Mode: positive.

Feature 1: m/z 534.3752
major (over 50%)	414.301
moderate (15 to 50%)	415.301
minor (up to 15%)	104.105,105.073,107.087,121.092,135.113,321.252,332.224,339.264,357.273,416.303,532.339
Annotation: C31H52NO6+; most likely C31H51NO6 as [M+H]+. No structure assigned. Likely class: Steroids and steroid derivatives. (p = 0.88). Eluted at 1509 s.
Chance of each structure for C31H51NO6 [M+H]+: CC(C)CC(=O)OC1CCC2(C)C(C1)CC(O)C1C2CCC2(C)C(C(C)CCC(=O)NCC(=O)O)CCC12 (in silico), p=0.08 | CCC(C)C(=O)OC1CCC2(C)C(CCC3C2CC(O)C2(C)C(C(C)CCC(=O)NCC(=O)O)CCC32)C1, p=0.05 | CC(C)CC(=O)OC1CCC2(C)C(CCC3C2CC(O)C2(C)C(C(C)CCC(=O)NCC(=O)O)CCC32)C1 (in silico), p=0.03 | something else, p=0.84
Annotated peaks: 339.264 C24H35O+ (C7H17NO5 lost) | 414.301 C26H40NO3+ (C5H12O3 lost)

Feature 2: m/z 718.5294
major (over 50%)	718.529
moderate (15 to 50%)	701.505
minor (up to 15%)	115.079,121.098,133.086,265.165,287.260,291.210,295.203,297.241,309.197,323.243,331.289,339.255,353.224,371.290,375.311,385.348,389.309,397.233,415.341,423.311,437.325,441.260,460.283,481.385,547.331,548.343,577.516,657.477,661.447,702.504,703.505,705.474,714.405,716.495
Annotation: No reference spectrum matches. Candidate ion formulas, none certain: C41H72N3O7+ (score 0.28, explains 86%). Precursor loses NH3 to 701.505. Eluted at 1494 s.

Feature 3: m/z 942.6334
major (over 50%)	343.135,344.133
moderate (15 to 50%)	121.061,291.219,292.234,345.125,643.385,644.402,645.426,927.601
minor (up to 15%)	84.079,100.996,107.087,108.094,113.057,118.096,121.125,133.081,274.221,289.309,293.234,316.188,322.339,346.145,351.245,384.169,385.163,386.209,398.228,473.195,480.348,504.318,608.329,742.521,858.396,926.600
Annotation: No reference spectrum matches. No formula scored well. Low-mass fragments fit 118.096 C4H12N3O+, 84.079 C5H10N+. Eluted at 1494 s.

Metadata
Organism or sample type: Bacillus axarquiensis
Instrument: micrOTOF-Q II
Sample: material: bacterial culture extract; method: C18 reverse phase, ESI positive, micrOTOF-Q II; medium: A1 liquid medium; insecticidal activity class: C; extract: ethyl acetate
Data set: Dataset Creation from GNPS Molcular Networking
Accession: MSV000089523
